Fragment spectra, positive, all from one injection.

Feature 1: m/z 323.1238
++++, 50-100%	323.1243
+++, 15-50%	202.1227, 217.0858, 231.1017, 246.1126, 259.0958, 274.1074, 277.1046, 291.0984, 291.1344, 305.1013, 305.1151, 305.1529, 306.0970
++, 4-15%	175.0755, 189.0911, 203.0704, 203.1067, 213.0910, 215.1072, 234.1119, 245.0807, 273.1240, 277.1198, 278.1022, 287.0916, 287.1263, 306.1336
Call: Composition C15H19N2O6+; not identified further. This scan alone may not settle the call. It comes off at 9.8 min.
Peak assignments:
m/z 175.0755 C11H11O2+
m/z 189.0911 C12H13O2+
m/z 202.1227 C13H16NO+
m/z 203.0704 C12H11O3+
m/z 203.1067 C13H15O2+
m/z 213.0910 C14H13O2+
m/z 215.1072 C14H15O2+
m/z 217.0858 C13H13O3+
m/z 231.1017 C14H15O3+ loss of CH4N2O3
m/z 234.1119 C13H16NO3+ loss of C2H3NO3
m/z 245.0807 C14H13O4+ loss of CH6N2O2
m/z 246.1126 C14H16NO3+ loss of CH3NO3
m/z 278.1022 C14H16NO5+ loss of CH3NO
m/z 291.0984 C14H15N2O5+ loss of CH4O
m/z 306.0970 C15H16NO6+ loss of NH3
m/z 323.1243 precursor

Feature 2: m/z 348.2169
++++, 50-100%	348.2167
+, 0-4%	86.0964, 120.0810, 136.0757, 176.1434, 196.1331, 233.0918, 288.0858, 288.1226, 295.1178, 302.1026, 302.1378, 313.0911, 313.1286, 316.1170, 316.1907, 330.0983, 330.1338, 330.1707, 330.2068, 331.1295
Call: Ion formula probably C20H30NO4+. It comes off at 10.6 min.

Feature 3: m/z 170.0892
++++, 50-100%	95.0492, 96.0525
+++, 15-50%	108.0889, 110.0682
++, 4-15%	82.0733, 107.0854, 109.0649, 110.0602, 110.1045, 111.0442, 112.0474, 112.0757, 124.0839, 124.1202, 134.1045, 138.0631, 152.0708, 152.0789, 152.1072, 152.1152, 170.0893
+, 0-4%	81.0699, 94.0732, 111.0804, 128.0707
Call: Composition C9H13O3+; not identified further. The selected precursor is its M+1 isotope peak. It comes off at 10.2 min.

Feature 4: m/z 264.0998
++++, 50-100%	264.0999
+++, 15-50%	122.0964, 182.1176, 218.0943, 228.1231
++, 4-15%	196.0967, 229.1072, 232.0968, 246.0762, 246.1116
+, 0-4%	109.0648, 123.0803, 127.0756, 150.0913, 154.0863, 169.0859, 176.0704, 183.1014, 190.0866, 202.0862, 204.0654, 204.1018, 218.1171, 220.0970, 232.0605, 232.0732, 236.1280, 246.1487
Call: Precursor loses HCl to 228.1231, CH2O2 to 218.0943. By mass alone: 150.0913 C9H12NO+, 122.0964 C8H12N+. Ranked ion formulas (unconfirmed): C11H19ClNO4+ (score 0.39, explains 60%). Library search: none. It comes off at 10.1 min.

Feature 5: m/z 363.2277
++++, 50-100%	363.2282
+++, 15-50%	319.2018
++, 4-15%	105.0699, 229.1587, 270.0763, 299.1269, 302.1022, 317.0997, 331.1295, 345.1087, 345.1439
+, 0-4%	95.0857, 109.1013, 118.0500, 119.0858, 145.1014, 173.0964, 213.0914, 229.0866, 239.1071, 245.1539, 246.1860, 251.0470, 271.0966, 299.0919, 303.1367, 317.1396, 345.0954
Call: Probably not a sample metabolite as such: calcium adduct ion, CaC14H35N4O4+. It comes off at 10.1 min.

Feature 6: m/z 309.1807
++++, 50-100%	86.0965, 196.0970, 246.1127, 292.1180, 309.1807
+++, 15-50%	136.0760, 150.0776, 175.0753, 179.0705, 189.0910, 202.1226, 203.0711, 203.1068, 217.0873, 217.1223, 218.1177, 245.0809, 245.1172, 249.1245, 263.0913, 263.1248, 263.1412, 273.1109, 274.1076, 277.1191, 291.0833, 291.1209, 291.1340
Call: Ion formula probably C16H25N2O4+. This spectrum alone may not be enough to confirm it. It comes off at 10.5 min.
Peak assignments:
m/z 86.0965 C5H12N+
m/z 136.0760 C8H10NO+
m/z 175.0753 C11H11O2+
m/z 179.0705 C10H11O3+
m/z 189.0910 C12H13O2+
m/z 196.0970 C10H14NO3+
m/z 202.1226 C13H16NO+
m/z 203.1068 C13H15O2+
m/z 217.1223 C14H17O2+ loss of C2H8N2O2
m/z 218.1177 C13H16NO2+ loss of C3H9NO2
m/z 245.1172 C15H17O3+ loss of CH8N2O
m/z 246.1127 C14H16NO3+ loss of C2H9NO
m/z 249.1245 C13H17N2O3+ loss of C3H8O
m/z 309.1807 precursor

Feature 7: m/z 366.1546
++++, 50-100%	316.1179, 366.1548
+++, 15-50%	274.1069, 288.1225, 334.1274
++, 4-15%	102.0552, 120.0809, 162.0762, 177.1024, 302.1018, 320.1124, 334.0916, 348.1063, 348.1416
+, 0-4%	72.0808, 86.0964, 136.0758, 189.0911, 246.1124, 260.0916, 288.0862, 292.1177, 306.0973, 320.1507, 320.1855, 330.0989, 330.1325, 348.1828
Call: Ion C18H24NO7+, likely [M+H]+ of C18H23NO7; structure open. It comes off at 10.5 min.
Peak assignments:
m/z 72.0808 C4H10N+
m/z 86.0964 C5H12N+
m/z 102.0552 C4H8NO2+
m/z 120.0809 C8H10N+
m/z 136.0758 C8H10NO+
m/z 162.0762 C6H12NO4+
m/z 189.0911 C12H13O2+
m/z 246.1124 C14H16NO3+
m/z 260.0916 C14H14NO4+
m/z 274.1069 C15H16NO4+ loss of C3H8O3
m/z 288.0862 C15H14NO5+ loss of C3H10O2
m/z 288.1225 C16H18NO4+ loss of C2H6O3
m/z 292.1177 C15H18NO5+ loss of C3H6O2
m/z 302.1018 C16H16NO5+ loss of C2H8O2
m/z 306.0973 C15H16NO6+ loss of C3H8O
m/z 316.1179 C17H18NO5+ loss of CH6O2
m/z 320.1124 C16H18NO6+ loss of C2H6O
m/z 366.1548 precursor

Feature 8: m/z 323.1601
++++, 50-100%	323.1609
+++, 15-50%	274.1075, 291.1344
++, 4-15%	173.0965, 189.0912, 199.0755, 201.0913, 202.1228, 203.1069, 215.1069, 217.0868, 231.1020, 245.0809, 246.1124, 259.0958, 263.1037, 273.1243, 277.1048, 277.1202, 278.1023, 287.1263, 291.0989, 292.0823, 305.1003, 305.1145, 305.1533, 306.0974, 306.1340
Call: Composition C16H23N2O5+; not identified further. This scan alone may not settle the call. It comes off at 9.8 min.
Peak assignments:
m/z 173.0965 C12H13O+
m/z 189.0912 C12H13O2+
m/z 199.0755 C13H11O2+
m/z 201.0913 C13H13O2+
m/z 202.1228 C13H16NO+
m/z 203.1069 C13H15O2+
m/z 215.1069 C14H15O2+
m/z 217.0868 C13H13O3+
m/z 231.1020 C14H15O3+ loss of C2H8N2O2
m/z 245.0809 C14H13O4+ loss of C2H10N2O
m/z 246.1124 C14H16NO3+ loss of C2H7NO2
m/z 259.0958 C15H15O4+ loss of CH8N2O
m/z 263.1037 C13H15N2O4+ loss of C3H8O
m/z 273.1243 C15H17N2O3+ loss of CH6O2
m/z 274.1075 C15H16NO4+ loss of CH7NO
m/z 278.1023 C14H16NO5+ loss of C2H7N
m/z 291.1344 C15H19N2O4+ loss of CH4O
m/z 306.1340 C16H20NO5+ loss of NH3
m/z 323.1609 precursor

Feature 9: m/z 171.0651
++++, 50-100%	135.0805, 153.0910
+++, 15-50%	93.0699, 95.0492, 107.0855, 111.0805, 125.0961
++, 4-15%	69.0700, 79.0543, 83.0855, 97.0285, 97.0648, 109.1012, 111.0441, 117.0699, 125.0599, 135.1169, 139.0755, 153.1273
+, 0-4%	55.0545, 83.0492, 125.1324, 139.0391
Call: Ion C8H11O4+, likely [M+H]+ of C8H10O4; structure open. Some main peaks are unassigned, so the spectrum may be mixed. It comes off at 10.2 min.

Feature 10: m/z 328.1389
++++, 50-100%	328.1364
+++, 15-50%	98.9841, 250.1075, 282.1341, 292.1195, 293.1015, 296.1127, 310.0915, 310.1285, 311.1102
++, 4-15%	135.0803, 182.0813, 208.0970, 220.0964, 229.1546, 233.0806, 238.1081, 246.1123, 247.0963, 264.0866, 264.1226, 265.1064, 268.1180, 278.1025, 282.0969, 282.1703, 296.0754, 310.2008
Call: Precursor loses H2O to 310.1285, CH4O to 296.1127, H2O + NH3 to 293.1015, CH2O2 to 282.1341. By mass alone: 135.0803 C9H11O+. No confident formula. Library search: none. It comes off at 9.4 min.

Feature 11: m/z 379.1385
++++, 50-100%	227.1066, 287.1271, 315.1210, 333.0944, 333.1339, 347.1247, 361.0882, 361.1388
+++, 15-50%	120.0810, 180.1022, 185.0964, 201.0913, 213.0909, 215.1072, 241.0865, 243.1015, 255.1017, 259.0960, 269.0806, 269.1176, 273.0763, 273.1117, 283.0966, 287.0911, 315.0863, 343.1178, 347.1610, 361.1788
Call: Precursor loses 2 H2O to 343.1178, CH2O2 to 333.1339. By mass alone: 120.0810 C8H10N+. No confident formula. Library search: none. It comes off at 9.8 min.

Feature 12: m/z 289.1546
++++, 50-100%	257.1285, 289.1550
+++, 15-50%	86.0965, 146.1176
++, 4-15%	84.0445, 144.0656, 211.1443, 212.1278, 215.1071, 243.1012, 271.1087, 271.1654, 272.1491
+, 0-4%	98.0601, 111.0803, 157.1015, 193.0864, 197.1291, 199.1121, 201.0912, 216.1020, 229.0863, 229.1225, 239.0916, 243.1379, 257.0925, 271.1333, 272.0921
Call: Ion C16H21N2O3+, likely [M+H]+ of C16H20N2O3; structure open. It comes off at 10.9 min.
Peak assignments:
m/z 84.0445 C4H6NO+
m/z 86.0965 C5H12N+
m/z 98.0601 C5H8NO+
m/z 111.0803 C7H11O+
m/z 144.0656 C6H10NO3+
m/z 146.1176 C7H16NO2+
m/z 157.1015 C12H13+
m/z 193.0864 C11H13O3+ loss of C5H8N2
m/z 197.1291 C10H17N2O2+ loss of C6H4O
m/z 199.1121 C14H15O+ loss of C2H6N2O2
m/z 201.0912 C13H13O2+ loss of C3H8N2O
m/z 212.1278 C11H18NO3+ loss of C5H3N
m/z 215.1071 C14H15O2+ loss of C2H6N2O
m/z 216.1020 C13H14NO2+ loss of C3H7NO
m/z 229.0863 C14H13O3+ loss of C2H8N2
m/z 229.1225 C15H17O2+ loss of CH4N2O
m/z 243.1012 C15H15O3+ loss of CH6N2
m/z 257.1285 C15H17N2O2+ loss of CH4O
m/z 289.1550 precursor

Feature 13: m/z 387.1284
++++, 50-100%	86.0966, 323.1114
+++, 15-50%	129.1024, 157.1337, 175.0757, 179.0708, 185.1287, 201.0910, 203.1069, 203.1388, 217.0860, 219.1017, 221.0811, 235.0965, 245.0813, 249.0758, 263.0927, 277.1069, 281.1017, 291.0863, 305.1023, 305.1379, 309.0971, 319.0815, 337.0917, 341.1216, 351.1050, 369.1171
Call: Precursor loses H2O to 369.1171. By mass alone: 157.1337 C8H17N2O+, 129.1024 C6H13N2O+, 86.0966 C5H12N+. No confident formula. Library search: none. It comes off at 10.5 min.

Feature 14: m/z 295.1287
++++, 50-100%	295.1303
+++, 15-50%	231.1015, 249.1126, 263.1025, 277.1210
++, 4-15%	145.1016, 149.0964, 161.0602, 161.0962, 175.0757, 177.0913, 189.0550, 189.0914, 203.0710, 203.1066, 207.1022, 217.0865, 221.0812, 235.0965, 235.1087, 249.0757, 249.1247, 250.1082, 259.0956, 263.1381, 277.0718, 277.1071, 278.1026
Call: Ion formula probably C14H19N2O5+. It comes off at 9.3 min.
Peak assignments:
m/z 145.1016 C11H13+
m/z 149.0964 C10H13O+
m/z 161.0602 C10H9O2+
m/z 161.0962 C11H13O+
m/z 175.0757 C11H11O2+
m/z 177.0913 C11H13O2+
m/z 189.0550 C11H9O3+
m/z 189.0914 C12H13O2+
m/z 203.0710 C12H11O3+ loss of C2H8N2O2
m/z 203.1066 C13H15O2+ loss of CH4N2O3
m/z 207.1022 C12H15O3+ loss of C2H4N2O2
m/z 217.0865 C13H13O3+ loss of CH6N2O2
m/z 221.0812 C12H13O4+ loss of C2H6N2O
m/z 235.0965 C13H15O4+ loss of CH4N2O
m/z 235.1087 C12H15N2O3+ loss of C2H4O2
m/z 249.0757 C13H13O5+ loss of CH6N2
m/z 250.1082 C13H16NO4+ loss of CH3NO
m/z 263.1025 C13H15N2O4+ loss of CH4O
m/z 278.1026 C14H16NO5+ loss of NH3
m/z 295.1303 precursor

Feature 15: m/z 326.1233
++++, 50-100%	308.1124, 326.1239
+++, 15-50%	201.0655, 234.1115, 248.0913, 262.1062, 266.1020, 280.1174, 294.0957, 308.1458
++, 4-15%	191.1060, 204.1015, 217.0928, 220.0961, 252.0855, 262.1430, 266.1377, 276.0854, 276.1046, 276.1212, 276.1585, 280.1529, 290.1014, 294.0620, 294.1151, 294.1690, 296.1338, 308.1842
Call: Precursor loses H2O to 308.1124, 2 H2O to 290.1014, CH2O2 to 280.1174, C2H4O2 to 266.1020. No confident formula. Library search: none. It comes off at 9.8 min.

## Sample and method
Source given for the study: environmental samples
Method: laboratory 24
Material: algae extract 15% in marine DOM
Extract: PPL solid-phase extraction
Dataset: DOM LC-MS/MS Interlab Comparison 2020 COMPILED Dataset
